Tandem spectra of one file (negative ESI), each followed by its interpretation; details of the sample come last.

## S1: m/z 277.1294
59.0139:100 <C2H3O2->
117.6332:36
274.7209:33
-> Composition C12H21O7-; not identified further. Another ion of the same compound would help confirm this. The spectrum may be mixed. It comes off at 1164 s. Collision energy 30.

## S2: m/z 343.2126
59.0139:100 <C2H3O2->
197.7765:38
73.0297:37 <C3H5O2->
79.9060:31
78.0478:31 <C6H6-•>
179.2184:31
131.1125:30
-> Ion formula probably C18H31O6-. The spectrum may be mixed. It comes off at 1164 s. Collision energy 30.

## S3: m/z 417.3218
59.0138:100 <C2H3O2->
76.2879:9
61.9886:9
54.5705:8
-> Ion formula probably C23H45O6-. The spectrum may be mixed. It comes off at 1161 s. Collision energy 30.

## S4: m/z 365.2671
283.2641:100 <C18H35O2- (C2H3NaO2 lost)>
59.0138:15 <C2H3O2->
365.2668:15 <precursor>
61.9886:13
146.9224:11
166.0947:10
181.1153:10
112.0747:9
-> Ion formula probably C20H38NaO4-. Another ion of the same compound would help confirm this. It comes off at 1163 s. Collision energy 30.

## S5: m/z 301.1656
121.0298:100 <C7H5O2->
59.0139:81 <C2H3O2->
301.1666:56 <precursor>
99.0455:29 <C5H7O2->
226.0326:29
149.8189:29
199.8664:28
-> Ion formula probably C15H25O6-. The spectrum may be mixed. It comes off at 1162 s. Collision energy 30.

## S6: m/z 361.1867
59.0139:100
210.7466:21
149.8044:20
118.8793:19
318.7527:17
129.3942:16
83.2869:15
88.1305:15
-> Ion formula probably C17H29O8-. Much of the strong signal is not assigned to this ion. The spectrum may be mixed. It comes off at 1162 s. Collision energy 30.

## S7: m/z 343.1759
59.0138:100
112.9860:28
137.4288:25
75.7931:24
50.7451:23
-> Composition C17H27O7-; not identified further. A better scan would help confirm this. Much of the strong signal is not assigned to this ion. The spectrum may be mixed. It comes off at 1161 s. Collision energy 30.

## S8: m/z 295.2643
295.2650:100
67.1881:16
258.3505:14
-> Composition C19H35O2-; not identified further. May be an in-source fragment. The spectrum may be mixed. It comes off at 1162 s. Collision energy 30.

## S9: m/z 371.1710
59.0139:100 <C2H3O2->
87.0091:37 <C3H3O3->
99.8314:27
59.7212:25
147.6284:24
89.4776:24
212.1915:24
-> Ion formula probably C18H27O8-. The spectrum may be mixed. It comes off at 1164 s. Collision energy 30.

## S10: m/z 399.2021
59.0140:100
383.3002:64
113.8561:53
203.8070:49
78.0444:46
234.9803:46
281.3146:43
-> Ion formula probably C20H31O8-. A better scan would help confirm this. Much of the strong signal is not assigned to this ion. The spectrum may be mixed. It comes off at 1161 s. Collision energy 30.

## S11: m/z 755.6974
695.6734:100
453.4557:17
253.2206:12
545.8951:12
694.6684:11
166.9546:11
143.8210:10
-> Ion formula probably C46H92NO6-. The selected precursor is its M+1 isotope peak. The spectrum may be mixed. It comes off at 1165 s. Collision energy 30.

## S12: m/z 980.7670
279.2329:100 <C18H31O2->
980.7793:43 <precursor>
255.2331:28 <C16H31O2->
267.2339:22 <C17H31O2->
281.2478:22 <C18H33O2->
718.5359:6
282.2530:5
253.2196:4
692.2377:4
406.2745:4
150.0063:4
329.0856:3
729.8862:3
-> Ion C57H107NO9P-, likely [M-H]- of C57H108NO9P; structure open. It comes off at 1165 s. Collision energy 30.
Possible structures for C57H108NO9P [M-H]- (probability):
CCCCCC=CCC=CCCCCCCCC(=O)OC(COC(=O)CCCCCCCCCCCCCCCCC)COP(=O)(O)OCCNC(=O)CCCCCCCCCCCCCCC: 5%
CCCCCC=CCC=CCCCCCCCC(=O)OCC(COP(=O)(O)OCCNC(=O)CCCCCCCCCCCCCCCCC)OC(=O)CCCCCCCCCCCCCCC: 4%
CCCCCC=CCC=CCCCCCCCC(=O)OC(COC(=O)CCCCCCCCCCCCCCC)COP(=O)(O)OCCNC(=O)CCCCCCCCCCCCCCCCC: 3%
none of these: 88%

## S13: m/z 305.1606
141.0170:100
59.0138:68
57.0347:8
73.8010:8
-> Ion formula probably C14H25O7-. A better scan would help confirm this. Much of the strong signal is not assigned to this ion. The spectrum may be mixed. It comes off at 1162 s. Collision energy 30.

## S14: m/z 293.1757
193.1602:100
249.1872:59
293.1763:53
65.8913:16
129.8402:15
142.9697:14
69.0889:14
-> Ion C17H25O4-, likely [M-H]- of C17H26O4; structure open. It comes off at 1165 s. Collision energy 30.

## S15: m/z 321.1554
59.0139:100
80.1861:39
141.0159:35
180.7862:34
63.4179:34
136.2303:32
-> Ion formula probably C14H25O8-. Much of the strong signal is not assigned to this ion. It comes off at 1162 s. Collision energy 30.

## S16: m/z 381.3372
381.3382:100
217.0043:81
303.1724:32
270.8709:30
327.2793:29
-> Ion formula probably C24H45O3-. Much of the strong signal is not assigned to this ion. The spectrum may be mixed. It comes off at 1161 s. Collision energy 30.

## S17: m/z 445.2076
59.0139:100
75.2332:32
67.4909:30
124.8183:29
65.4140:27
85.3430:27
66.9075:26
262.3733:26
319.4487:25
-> Ion formula probably C21H33O10-. A better scan would help confirm this. Much of the strong signal is not assigned to this ion. The spectrum may be mixed. It comes off at 1164 s. Collision energy 30.

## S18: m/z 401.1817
59.0139:100 <C2H3O2->
91.3607:24
222.5847:21
-> Ion formula probably C19H29O9-. A better scan would help confirm this. The spectrum may be mixed. It comes off at 1164 s. Collision energy 30.

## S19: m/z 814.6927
121.0295:100 <C7H5O2->
692.6554:68 <C44H86NO4->
106.5244:9
229.6491:8
-> Ion formula probably C51H92NO6-. Another ion of the same compound would help confirm this. It comes off at 1164 s. Collision energy 30.

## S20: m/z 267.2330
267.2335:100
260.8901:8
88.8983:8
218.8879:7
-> Ion formula probably C17H31O2-. May be an in-source fragment. It comes off at 1162 s. Collision energy 30.

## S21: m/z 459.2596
59.0139:100 <C2H3O2->
61.9883:41
89.9911:37
143.0707:30 <C7H11O3->
65.9117:29
-> Ion formula probably C23H39O9-. The spectrum may be mixed. It comes off at 1161 s. Collision energy 30.

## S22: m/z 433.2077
59.0138:100 <C2H3O2->
244.9756:52
87.0092:25 <C3H3O3->
99.0449:20 <C5H7O2->
54.9190:16
-> Ion formula probably C20H33O10-. A better scan would help confirm this. The spectrum may be mixed. It comes off at 1162 s. Collision energy 30.

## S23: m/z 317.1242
59.0138:100 <C2H3O2->
99.0454:45 <C5H7O2->
235.9737:26
87.0089:20 <C3H3O3->
234.9759:18
57.0347:16 <C3H5O->
117.0103:14
87.0451:14 <C4H7O2->
94.9010:12
217.0035:11
-> Composition C14H21O8-; not identified further. A better scan would help confirm this. The spectrum may be mixed. It comes off at 1162 s. Collision energy 30.

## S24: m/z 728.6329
281.2481:100 <C18H33O2->
692.6585:94 <C44H86NO4- (HCl lost)>
279.2345:41
508.4706:25
98.8634:21
84.0598:19
-> Probably Cer 44:1;O3, C44H87NO4, as [M+Cl]-. Another ion of the same compound would help confirm this. It comes off at 1163 s. Collision energy 30.

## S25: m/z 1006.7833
279.2329:100 <C18H31O2->
281.2482:41 <C18H33O2->
1006.7806:21 <precursor>
280.2373:7
744.5612:5
279.1931:4
282.2526:3
608.3951:2
142.1609:2
215.1279:1
279.2010:1
-> Ion C59H109NO9P-, likely [M-H]- of C59H110NO9P; structure open. Class: Glycerophospholipids. It comes off at 1163 s. Collision energy 30.
Possible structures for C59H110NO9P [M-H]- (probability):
CCCCCC=CCC=CCCCCCCCC(=O)OCC(COP(=O)(O)OCCNC(=O)CCCCCCCCCCCCCCCCC)OC(=O)CCCCCCCC=CCCCCCCCC: 29%
none of these: 71%

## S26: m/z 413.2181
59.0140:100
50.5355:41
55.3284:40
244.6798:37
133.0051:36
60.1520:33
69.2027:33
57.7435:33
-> Ion formula probably C21H33O8-. Another ion of the same compound would help confirm this. Much of the strong signal is not assigned to this ion. The spectrum may be mixed. It comes off at 1163 s. Collision energy 30.

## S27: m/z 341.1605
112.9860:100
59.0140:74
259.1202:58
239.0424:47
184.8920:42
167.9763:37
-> Ion formula probably C17H25O7-. A better scan would help confirm this. The spectrum may be mixed. It comes off at 1164 s. Collision energy 30.

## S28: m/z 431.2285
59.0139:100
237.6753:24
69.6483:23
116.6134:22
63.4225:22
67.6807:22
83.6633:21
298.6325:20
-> Composition C21H35O9-; not identified further. A better scan would help confirm this. Much of the strong signal is not assigned to this ion. It comes off at 1162 s. Collision energy 30.

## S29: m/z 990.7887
305.2491:100 <C20H33O2->
990.7897:41 <precursor>
702.5374:12 <C43H75O5P-•>
306.2537:11
277.2206:11
381.3951:11
-> Ion C59H109NO8P-, likely [M-H]- of C59H110NO8P; structure open. Class: Glycerophospholipids. It comes off at 1161 s. Collision energy 30.
Possible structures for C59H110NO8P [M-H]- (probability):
CCC=CCC=CCC=CCCCCCCCCCC(=O)OC(COC=CCCCCCCCCCCCCCCCCCCCCCCCC)COP(=O)(O)OCCNC(=O)CCCCCCC: 7%
CCC=CCC=CCC=CCCCCCCCCCC(=O)OC(COC=CCCCCCCCCCCCCCCCCCCCCCC)COP(=O)(O)OCCNC(=O)CCCCCCCCC: 6%
CCC=CCC=CCC=CCCCCCCCCCC(=O)OC(COC=CCCCCCCCCCCCCCCCCCC)COP(=O)(O)OCCNC(=O)CCCCCCCCCCCCC: 6%
CCC=CCC=CCC=CCCCCCCCCCC(=O)OC(COC=CCCCCCCCCCCCCCCCCCCCC)COP(=O)(O)OCCNC(=O)CCCCCCCCCCC: 6%
CCC=CCC=CCC=CCCCCCCCCCC(=O)OC(COC=CCCCCCCCCCCCCCCCCCCCCCCCCCC)COP(=O)(O)OCCNC(=O)CCCCC: 6%
none of these: 69%

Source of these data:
Organism: Caenorhabditis elegans
Instrument: Thermo Orbitrap ID-X Tribrid
Preparation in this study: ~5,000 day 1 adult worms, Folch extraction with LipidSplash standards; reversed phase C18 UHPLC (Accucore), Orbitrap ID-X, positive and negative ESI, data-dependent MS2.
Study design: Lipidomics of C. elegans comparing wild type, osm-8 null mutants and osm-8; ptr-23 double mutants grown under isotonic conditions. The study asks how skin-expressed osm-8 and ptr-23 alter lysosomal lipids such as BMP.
Medium: NGM plates with OP50, 51 mM NaCl
Time: day 1 adult
Method: negative mode lipidomics, C18
Material: whole worms (day 1 adults)
Genotype: osm-8(dr170) mutant
Study: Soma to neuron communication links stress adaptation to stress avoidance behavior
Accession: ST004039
